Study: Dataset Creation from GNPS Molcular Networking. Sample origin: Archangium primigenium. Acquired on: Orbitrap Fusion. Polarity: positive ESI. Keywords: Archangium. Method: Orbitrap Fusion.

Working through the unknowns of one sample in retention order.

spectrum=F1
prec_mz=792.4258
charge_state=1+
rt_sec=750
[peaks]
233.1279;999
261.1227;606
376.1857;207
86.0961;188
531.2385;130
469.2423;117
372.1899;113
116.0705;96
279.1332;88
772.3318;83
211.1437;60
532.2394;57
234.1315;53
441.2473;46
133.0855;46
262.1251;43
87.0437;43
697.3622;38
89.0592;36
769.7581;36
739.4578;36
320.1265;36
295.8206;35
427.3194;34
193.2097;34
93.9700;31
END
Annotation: Small ions: 116.0705 C5H10NO2+, 86.0961 C5H12N+. Possible markers: 86.0961 (leucine or isoleucine immonium). No confident formula. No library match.

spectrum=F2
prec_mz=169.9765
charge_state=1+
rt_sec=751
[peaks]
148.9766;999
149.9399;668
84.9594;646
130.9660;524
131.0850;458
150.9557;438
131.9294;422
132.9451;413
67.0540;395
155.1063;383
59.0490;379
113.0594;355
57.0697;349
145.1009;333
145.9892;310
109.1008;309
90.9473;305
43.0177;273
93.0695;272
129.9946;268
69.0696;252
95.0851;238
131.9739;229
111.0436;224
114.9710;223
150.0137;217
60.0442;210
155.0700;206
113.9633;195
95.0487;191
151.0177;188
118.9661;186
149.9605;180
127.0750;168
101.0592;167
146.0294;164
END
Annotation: No confident formula. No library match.

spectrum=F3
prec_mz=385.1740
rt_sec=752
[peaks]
70.0649;999 <C4H8N+>
120.0803;998 <C8H10N+>
136.0753;958 <C8H10NO+>
192.1013;880 <C11H14NO2+>
166.0857;400 <C9H12NO2+>
86.0961;386 <C5H12N+>
176.1065;314 <C11H14NO+>
59.0489;267 <C3H7O+>
182.0807;232 <C9H12NO3+>
72.0805;203 <C4H10N+>
385.1768;168 <C21H25N2O5+ (precursor)>
116.0703;166 <C5H10NO2+>
165.0543;155 <C9H9O3+>
87.0437;127 <C4H7O2+>
376.1421;118
57.0697;112 <C4H9+>
239.2113;109
315.1527;100
71.0683;87
204.1019;82 <C12H14NO2+>
84.0441;74 <C4H6NO+>
117.0906;71 <C6H13O2+>
220.0968;67 <C12H14NO3+>
84.0802;66 <C5H10N+>
245.7936;62
375.6504;61
69.0696;59 <C5H9+>
52.9577;58
71.0853;58 <C5H11+>
145.1021;54
358.0759;53
240.8631;52
168.0579;51
159.8325;49
54.9239;48
END
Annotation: C21H25N2O5+; most likely C21H24N2O5 as [M+H]+. No structure assigned. Class: Carboxylic acids and derivatives. (p = 0.81).
Structure candidates for C21H24N2O5 [M+H]+, most likely first: CC(O)C(=O)NC(Cc1ccccc1)C(=O)NC(Cc1ccccc1)C(=O)O (in silico), p=9% | COC(=O)C(Cc1ccc(O)cc1)NC(=O)C(Cc1ccccc1)NC(C)=O, p=7% | COC(=O)C(Cc1ccccc1)NC(=O)C(Cc1ccc(O)cc1)NC(C)=O, p=4% | none of these, p=80%

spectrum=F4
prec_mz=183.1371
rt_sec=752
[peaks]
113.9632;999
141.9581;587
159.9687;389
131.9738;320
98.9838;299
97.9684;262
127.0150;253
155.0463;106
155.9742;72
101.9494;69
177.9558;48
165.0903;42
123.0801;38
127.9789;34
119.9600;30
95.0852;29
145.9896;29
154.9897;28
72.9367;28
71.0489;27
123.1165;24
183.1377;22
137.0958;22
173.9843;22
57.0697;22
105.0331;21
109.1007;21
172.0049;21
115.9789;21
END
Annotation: C11H19O2+; most likely C11H18O2 as [M+H]+. No structure assigned. Some main peaks are unassigned, so the spectrum may be mixed.

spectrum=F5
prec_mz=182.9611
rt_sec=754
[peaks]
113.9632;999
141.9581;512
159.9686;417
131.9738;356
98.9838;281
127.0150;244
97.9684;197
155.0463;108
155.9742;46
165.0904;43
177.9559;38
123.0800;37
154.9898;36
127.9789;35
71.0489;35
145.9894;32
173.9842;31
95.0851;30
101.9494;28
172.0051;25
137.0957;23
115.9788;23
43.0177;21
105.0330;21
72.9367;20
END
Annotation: Likely inorganic or metal-containing ion. (p = 0.80)

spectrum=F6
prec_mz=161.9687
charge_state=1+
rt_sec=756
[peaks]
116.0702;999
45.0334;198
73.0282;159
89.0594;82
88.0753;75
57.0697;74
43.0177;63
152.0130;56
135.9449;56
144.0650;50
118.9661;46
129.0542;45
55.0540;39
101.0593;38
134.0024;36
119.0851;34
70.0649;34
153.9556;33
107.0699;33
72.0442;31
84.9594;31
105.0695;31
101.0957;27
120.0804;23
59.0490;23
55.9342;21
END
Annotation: No confident formula. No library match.

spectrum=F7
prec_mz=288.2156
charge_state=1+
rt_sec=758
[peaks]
242.1745;999 <C13H24NO3+ (loss of C2H6O)>
57.0697;712 <C4H9+>
264.8723;659
227.2001;517 <C14H27O2+ (loss of CH3NO2)>
236.8773;466
144.0651;453 <C6H10NO3+>
87.0438;446 <C4H7O2+>
71.0853;378 <C5H11+>
226.8929;370
237.9079;359
116.0702;354 <C5H10NO2+>
73.0282;291 <C3H5O2+>
254.8880;290
208.8825;286
282.8830;264
162.0755;258 <C6H12NO4+>
85.1009;242 <C6H13+>
89.0595;222
143.1062;190 <C8H15O2+>
111.1165;178 <C8H15+>
86.0961;173 <C5H12N+>
106.0861;156 <C4H12NO2+>
70.0649;151 <C4H8N+>
170.1537;145 <C10H20NO+>
125.0959;144 <C8H13O+>
243.1773;137
107.0700;136 <C4H11O3+>
246.8618;131
97.0646;126 <C6H9O+>
69.0696;124 <C5H9+>
251.1494;123
127.1115;122 <C8H15O+>
95.0852;122 <C7H11+>
110.0709;113
81.0696;111 <C6H9+>
88.0753;111 <C4H10NO+>
END
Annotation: Ion formula probably C15H30NO4+. (p = 0.75)

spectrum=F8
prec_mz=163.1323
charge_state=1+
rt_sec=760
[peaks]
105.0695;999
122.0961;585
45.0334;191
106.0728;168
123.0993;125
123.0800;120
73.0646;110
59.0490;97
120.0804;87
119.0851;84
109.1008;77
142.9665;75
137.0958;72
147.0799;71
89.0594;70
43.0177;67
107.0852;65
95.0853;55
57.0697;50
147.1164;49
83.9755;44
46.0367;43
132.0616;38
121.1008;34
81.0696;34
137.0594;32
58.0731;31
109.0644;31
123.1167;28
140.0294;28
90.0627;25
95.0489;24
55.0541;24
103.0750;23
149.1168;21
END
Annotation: Ion formula probably C8H19O3+. Some main peaks are unassigned, so the spectrum may be mixed.

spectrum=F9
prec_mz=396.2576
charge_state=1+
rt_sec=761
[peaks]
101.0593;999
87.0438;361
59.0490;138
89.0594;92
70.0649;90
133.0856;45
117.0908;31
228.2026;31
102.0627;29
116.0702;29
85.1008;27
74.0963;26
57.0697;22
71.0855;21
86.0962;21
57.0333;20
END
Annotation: Formula candidates: C18H38NO8+ 0.79. Under C18H38NO8+: fragments: 133.0856 C6H13O3+, 101.0593 C5H9O2+, 89.0594 C4H9O2+, 87.0438 C4H7O2+, 59.0490 C3H7O+. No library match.

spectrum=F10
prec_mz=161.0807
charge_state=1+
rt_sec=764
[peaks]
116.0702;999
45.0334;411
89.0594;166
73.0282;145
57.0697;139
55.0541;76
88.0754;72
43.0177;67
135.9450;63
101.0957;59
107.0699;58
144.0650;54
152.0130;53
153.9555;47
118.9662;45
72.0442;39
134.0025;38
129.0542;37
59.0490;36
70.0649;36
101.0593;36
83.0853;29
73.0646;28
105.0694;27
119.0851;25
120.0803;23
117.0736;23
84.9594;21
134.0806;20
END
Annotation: C7H13O4+; most likely C7H12O4 as [M+H]+. No structure assigned. Some main peaks are unassigned, so the spectrum may be mixed.

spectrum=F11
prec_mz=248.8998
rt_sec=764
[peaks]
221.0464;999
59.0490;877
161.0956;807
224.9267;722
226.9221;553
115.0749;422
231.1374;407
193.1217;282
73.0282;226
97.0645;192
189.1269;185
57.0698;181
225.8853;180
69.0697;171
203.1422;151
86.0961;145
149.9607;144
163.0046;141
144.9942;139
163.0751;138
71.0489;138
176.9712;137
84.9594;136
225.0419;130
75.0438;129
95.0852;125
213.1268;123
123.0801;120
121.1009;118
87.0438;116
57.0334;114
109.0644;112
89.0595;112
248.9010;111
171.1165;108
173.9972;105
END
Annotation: No confident formula. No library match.

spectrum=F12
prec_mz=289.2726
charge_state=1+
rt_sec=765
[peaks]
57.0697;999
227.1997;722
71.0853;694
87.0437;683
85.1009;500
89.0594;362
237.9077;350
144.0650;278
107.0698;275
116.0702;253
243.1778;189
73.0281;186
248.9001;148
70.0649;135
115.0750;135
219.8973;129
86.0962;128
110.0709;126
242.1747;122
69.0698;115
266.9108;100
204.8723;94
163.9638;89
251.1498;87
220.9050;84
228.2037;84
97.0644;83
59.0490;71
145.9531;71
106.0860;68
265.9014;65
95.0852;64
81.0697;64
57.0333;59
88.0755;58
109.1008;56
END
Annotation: Small ions: 107.0698 C4H11O3+, 89.0594 C4H9O2+, 88.0755 C4H10NO+, 87.0437 C4H7O2+, 86.0962 C5H12N+, 85.1009 C6H13+, 81.0697 C6H9+, 73.0281 C3H5O2+, 71.0853 C5H11+, 70.0649 C4H8N+, 69.0698 C5H9+, 59.0490 C3H7O+, 57.0697 C4H9+, 57.0333 C3H5O+. Possible markers: 89.0594 (polyethylene glycol unit). No confident formula. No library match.

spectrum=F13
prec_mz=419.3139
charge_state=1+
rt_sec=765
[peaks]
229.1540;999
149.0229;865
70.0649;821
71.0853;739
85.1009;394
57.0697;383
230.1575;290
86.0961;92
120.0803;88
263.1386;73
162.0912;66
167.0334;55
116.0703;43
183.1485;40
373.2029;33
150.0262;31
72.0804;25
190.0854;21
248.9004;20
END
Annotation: Small ions: 120.0803 C8H10N+, 86.0961 C5H12N+, 85.1009 C6H13+, 71.0853 C5H11+, 70.0649 C4H8N+, 57.0697 C4H9+. Possible markers: 70.0649 (proline immonium). No confident formula. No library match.

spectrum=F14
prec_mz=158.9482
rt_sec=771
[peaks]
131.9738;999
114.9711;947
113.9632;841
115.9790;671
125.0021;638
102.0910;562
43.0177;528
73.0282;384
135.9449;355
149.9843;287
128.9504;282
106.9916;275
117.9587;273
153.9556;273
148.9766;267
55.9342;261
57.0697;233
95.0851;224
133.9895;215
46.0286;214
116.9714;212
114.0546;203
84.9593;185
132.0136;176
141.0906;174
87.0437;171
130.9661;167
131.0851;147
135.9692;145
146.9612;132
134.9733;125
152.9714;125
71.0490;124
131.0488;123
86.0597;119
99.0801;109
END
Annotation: Reads as iron adduct ion (FeC2H3N2O3+). (p = 0.97)

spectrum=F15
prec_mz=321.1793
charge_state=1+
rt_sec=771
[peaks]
162.0909;999 <C10H12NO+>
120.0804;697 <C8H10N+>
132.1015;625 <C6H14NO2+>
86.0961;588 <C5H12N+>
89.0594;482
171.1375;224 <C10H19O2+>
57.0697;191 <C4H9+>
101.0594;178 <C5H9O2+>
71.0853;142 <C5H11+>
85.1009;135 <C6H13+>
151.0960;124 <C6H15O4+>
90.0628;111
70.0649;93 <C4H8N+>
128.1066;87 <C7H14NO+>
219.8746;85
190.0852;81 <C11H12NO2+>
133.0855;77
59.0490;73 <C3H7O+>
201.8641;69
73.0281;69 <C3H5O2+>
252.8722;55
166.0860;53 <C9H12NO2+>
115.0750;48 <C6H11O2+>
215.8795;45
69.0697;44 <C5H9+>
163.0945;44
87.0437;42 <C4H7O2+>
58.0731;42
74.0961;41 <C4H12N+>
199.1691;40
72.0886;37
233.8896;33
107.0851;31
265.0916;30
121.0836;29
99.1165;28
END
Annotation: [M+H]+ of C17H24N2O4; a weak lead is CC(=O)NC(Cc1ccccc1)C(=O)NC(CC(C)C)C(=O)O or something close to it. Class: Carboxylic acids and derivatives. (p = 0.51)
